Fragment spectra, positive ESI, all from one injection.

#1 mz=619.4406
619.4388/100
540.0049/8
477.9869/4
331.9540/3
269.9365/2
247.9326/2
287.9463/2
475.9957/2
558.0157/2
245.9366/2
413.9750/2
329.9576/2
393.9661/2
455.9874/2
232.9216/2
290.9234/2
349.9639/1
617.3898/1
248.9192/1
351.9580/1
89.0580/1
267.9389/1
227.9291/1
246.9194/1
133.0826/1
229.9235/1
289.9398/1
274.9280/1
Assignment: Ion formula C31H64NaO10+; adduct and structure open. Another ion of the same compound would help confirm this. Observed at 6.6 min.

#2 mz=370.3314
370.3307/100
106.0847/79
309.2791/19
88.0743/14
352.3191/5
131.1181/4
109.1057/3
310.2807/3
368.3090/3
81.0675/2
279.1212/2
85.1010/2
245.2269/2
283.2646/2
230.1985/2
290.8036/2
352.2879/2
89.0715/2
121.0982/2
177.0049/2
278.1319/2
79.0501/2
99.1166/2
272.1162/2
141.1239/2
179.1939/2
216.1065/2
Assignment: Ion formula C22H44NO3+; adduct and structure open. This scan alone may not settle the call. Observed at 6.6 min.

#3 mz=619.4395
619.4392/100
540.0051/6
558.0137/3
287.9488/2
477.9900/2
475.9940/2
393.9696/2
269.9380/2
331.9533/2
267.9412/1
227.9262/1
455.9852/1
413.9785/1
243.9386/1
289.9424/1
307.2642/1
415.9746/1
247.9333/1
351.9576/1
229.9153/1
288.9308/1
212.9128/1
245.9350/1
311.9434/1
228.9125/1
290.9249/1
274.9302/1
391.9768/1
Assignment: Ion formula C31H64NaO10+; adduct and structure open. Another ion of the same compound would help confirm this. Observed at 6.6 min.

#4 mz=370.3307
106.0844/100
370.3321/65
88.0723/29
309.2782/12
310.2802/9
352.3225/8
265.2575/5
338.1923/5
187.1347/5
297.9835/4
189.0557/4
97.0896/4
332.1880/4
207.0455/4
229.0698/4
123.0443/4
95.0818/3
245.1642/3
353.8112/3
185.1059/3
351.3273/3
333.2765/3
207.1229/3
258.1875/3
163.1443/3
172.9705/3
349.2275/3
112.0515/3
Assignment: Ion formula C22H44NO3+; adduct and structure open. This scan alone may not settle the call. Some main peaks are unassigned, so the spectrum may be mixed. Observed at 6.6 min.

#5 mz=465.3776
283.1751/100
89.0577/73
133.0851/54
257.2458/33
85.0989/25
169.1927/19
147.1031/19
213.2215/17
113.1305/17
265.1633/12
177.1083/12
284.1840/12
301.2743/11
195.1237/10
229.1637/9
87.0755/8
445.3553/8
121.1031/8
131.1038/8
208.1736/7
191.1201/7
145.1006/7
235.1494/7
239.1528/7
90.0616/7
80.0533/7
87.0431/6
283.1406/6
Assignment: Ion C25H53O7+, likely [M+H]+ of C25H52O7; structure open. Observed at 6.7 min.

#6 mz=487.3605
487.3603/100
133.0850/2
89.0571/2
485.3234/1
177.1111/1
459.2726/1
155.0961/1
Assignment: Best ion formula, uncertain: C25H52NaO7+. This scan alone may not settle the call. Observed at 6.7 min.

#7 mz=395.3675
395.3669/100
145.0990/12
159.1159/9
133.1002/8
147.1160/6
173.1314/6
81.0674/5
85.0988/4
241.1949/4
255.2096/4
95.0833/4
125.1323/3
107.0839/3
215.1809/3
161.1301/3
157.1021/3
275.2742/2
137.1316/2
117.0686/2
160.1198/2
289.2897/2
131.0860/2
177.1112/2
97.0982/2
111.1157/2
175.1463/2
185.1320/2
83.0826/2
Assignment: Ion formula C29H47+; adduct and structure open. This scan alone may not settle the call. Observed at 6.9 min.

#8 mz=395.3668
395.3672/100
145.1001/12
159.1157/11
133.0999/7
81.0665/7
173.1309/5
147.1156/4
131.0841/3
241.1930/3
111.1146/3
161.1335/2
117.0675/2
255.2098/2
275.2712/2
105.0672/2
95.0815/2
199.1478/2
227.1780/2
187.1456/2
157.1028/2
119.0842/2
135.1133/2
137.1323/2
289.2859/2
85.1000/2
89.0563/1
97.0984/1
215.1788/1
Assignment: Best ion formula, uncertain: C29H47+. Estimated probability 0.88. Observed at 6.9 min.
Annotated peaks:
- 395.3672 = precursor
- 275.2712 = C20H35+ loss of C9H12
- 255.2098 = C19H27+ loss of C10H20
- 241.1930 = C18H25+ loss of C11H22
- 227.1780 = C17H23+ loss of C12H24
- 215.1788 = C16H23+ loss of C13H24
- 199.1478 = C15H19+ loss of C14H28
- 173.1309 = C13H17+
- 159.1157 = C12H15+
- 147.1156 = C11H15+
- 145.1001 = C11H13+
- 137.1323 = C10H17+
- 133.0999 = C10H13+
- 131.0841 = C10H11+
- 119.0842 = C9H11+
- 85.1000 = C6H13+
Chance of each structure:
- 19% Ikshusterol, CCC(CCC(C)C1CCC2C3C(O)C=C4CC(O)CCC4(C)C3CCC12C)C(C)C as [M+H-2H2O]+
- 4% Stigmast-4-ene-3,6-diol, CCC(CCC(C)C1CCC2C3CC(O)C4=CC(O)CCC4(C)C3CCC12C)C(C)C as [M+H-2H2O]+
- 4% CCC(CCC(C)C1CCC2C3C=CC4=CC=CCC4(C)C3CCC12C)C(C)C as [M+H]+
- 73% other

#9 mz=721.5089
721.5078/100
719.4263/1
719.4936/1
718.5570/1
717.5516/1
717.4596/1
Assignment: Best ion formula, uncertain: C36H74NaO12+. Another ion of the same compound would help confirm this. Observed at 6.9 min.

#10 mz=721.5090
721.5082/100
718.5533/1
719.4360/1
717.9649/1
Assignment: Best ion formula, uncertain: C36H74NaO12+. Another ion of the same compound would help confirm this. Observed at 6.9 min.

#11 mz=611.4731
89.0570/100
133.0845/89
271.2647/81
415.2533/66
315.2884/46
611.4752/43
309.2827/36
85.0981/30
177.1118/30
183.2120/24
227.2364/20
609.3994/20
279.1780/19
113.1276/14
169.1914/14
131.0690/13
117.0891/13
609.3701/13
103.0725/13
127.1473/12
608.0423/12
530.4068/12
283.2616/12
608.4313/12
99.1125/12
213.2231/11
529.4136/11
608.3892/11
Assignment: Best ion formula, uncertain: C32H67O10+. This scan alone may not settle the call. Observed at 6.9 min.

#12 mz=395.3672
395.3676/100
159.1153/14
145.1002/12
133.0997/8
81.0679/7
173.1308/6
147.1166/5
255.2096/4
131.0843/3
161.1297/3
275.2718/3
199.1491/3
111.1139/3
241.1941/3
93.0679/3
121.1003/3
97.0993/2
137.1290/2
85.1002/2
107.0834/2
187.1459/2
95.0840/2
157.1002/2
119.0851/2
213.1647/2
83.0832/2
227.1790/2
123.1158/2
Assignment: Ion formula C29H47+; adduct and structure open. This scan alone may not settle the call. Estimated probability 0.93. Observed at 7.0 min.
Annotated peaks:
- 395.3676 = precursor
- 275.2718 = C20H35+ loss of C9H12
- 255.2096 = C19H27+ loss of C10H20
- 241.1941 = C18H25+ loss of C11H22
- 227.1790 = C17H23+ loss of C12H24
- 173.1308 = C13H17+
- 159.1153 = C12H15+
- 157.1002 = C12H13+
- 147.1166 = C11H15+
- 145.1002 = C11H13+
- 133.0997 = C10H13+
- 131.0843 = C10H11+
- 123.1158 = C9H15+
- 121.1003 = C9H13+
- 119.0851 = C9H11+
- 85.1002 = C6H13+

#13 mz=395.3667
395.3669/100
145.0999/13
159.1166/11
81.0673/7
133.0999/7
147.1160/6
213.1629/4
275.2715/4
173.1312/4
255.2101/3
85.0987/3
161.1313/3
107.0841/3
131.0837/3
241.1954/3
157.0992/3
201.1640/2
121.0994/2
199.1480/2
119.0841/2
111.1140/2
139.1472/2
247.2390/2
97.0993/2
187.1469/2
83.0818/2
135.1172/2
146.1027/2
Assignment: Best ion formula, uncertain: C29H47+. Estimated probability 0.88. Observed at 7.0 min.
Annotated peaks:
- 395.3669 = precursor
- 275.2715 = C20H35+ loss of C9H12
- 255.2101 = C19H27+ loss of C10H20
- 213.1629 = C16H21+ loss of C13H26
- 199.1480 = C15H19+ loss of C14H28
- 187.1469 = C14H19+
- 173.1312 = C13H17+
- 161.1313 = C12H17+
- 159.1166 = C12H15+
- 147.1160 = C11H15+
- 145.0999 = C11H13+
- 139.1472 = C10H19+
- 135.1172 = C10H15+
- 133.0999 = C10H13+
- 119.0841 = C9H11+
- 107.0841 = C8H11+
Chance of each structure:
- 19% Ikshusterol, CCC(CCC(C)C1CCC2C3C(O)C=C4CC(O)CCC4(C)C3CCC12C)C(C)C as [M+H-2H2O]+
- 4% Stigmast-4-ene-3,6-diol, CCC(CCC(C)C1CCC2C3CC(O)C4=CC(O)CCC4(C)C3CCC12C)C(C)C as [M+H-2H2O]+
- 4% CCC(CCC(C)C1CCC2C3C=CC4=CC=CCC4(C)C3CCC12C)C(C)C as [M+H]+
- 73% other

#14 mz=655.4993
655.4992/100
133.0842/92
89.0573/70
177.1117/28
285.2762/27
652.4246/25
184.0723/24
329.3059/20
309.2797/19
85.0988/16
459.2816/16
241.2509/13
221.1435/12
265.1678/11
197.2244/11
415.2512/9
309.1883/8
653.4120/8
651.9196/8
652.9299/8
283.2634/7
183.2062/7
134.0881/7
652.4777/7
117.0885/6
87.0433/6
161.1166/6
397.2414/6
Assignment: Best ion formula, uncertain: C34H71O11+. This scan alone may not settle the call. Observed at 7.0 min.

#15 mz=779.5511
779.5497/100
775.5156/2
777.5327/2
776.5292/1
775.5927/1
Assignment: Best ion formula, uncertain: C39H80NaO13+. Another ion of the same compound would help confirm this. Observed at 7.1 min.

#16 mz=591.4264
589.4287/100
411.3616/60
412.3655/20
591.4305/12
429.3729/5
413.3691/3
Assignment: Ion C35H59O7+, likely [M+H]+ of C35H58O7; structure open. Some main peaks are unassigned, so the spectrum may be mixed. Observed at 7.1 min.

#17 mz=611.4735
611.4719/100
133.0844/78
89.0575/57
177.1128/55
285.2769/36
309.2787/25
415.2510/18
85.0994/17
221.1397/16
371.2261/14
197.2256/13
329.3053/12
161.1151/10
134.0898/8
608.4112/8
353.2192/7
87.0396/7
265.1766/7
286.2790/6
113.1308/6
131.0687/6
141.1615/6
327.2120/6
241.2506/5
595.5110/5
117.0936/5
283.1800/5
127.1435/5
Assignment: Ion C32H67O10+, likely [M+H]+ of C32H66O10; structure open. This scan alone may not settle the call. Estimated probability 0.77. Observed at 7.1 min.
Annotated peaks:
- 611.4719 = precursor
- 415.2510 = C18H39O10+ loss of C14H28
- 371.2261 = C16H35O9+
- 309.2787 = C20H37O2+
- 285.2769 = C18H37O2+
- 241.2506 = C16H33O+
- 197.2256 = C14H29+
- 133.0844 = C6H13O3+
- 131.0687 = C6H11O3+
Chance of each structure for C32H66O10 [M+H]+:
- 31% CCCCCCCCCCCCCCOCCOCCOCCOCCOCCOCCOCCOCCOCCO
- 5% CC(C)(C)OCCCCCCCCCCCCOCCOCCOCCOCCOCCOCCOCCOCCO
- 3% CCCCCCCCCCCCOCCCCOCCOCCOCCOCCOCCOCCOCCOCCO
- 61% other

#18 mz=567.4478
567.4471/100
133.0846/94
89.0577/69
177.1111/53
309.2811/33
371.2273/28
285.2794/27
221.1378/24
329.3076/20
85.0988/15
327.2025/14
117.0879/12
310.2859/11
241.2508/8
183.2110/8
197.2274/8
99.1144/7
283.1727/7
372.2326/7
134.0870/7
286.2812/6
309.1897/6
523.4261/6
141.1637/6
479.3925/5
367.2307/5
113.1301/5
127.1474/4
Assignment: Best ion formula, uncertain: C30H63O9+. This scan alone may not settle the call. Observed at 7.1 min.

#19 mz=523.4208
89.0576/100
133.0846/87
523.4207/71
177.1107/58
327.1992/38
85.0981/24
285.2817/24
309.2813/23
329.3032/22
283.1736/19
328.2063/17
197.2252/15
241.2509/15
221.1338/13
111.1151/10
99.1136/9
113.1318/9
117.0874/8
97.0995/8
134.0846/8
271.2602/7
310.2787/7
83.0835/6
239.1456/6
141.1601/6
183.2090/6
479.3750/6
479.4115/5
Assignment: Ion C28H59O8+, likely [M+H]+ of C28H58O8; structure open. This scan alone may not settle the call. Estimated probability 0.74. Observed at 7.1 min.
Annotated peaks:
- 523.4207 = precursor
- 329.3032 = C20H41O3+ loss of C8H18O5
- 327.1992 = C14H31O8+ loss of C14H28
- 283.1736 = C12H27O7+
- 241.2509 = C16H33O+
- 197.2252 = C14H29+
- 183.2090 = C13H27+
- 113.1318 = C8H17+
Chance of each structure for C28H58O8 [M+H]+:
- 28% CCCCCCCCCCCCCCOCCOCCOCCOCCOCCOCCOCCO
- 72% other
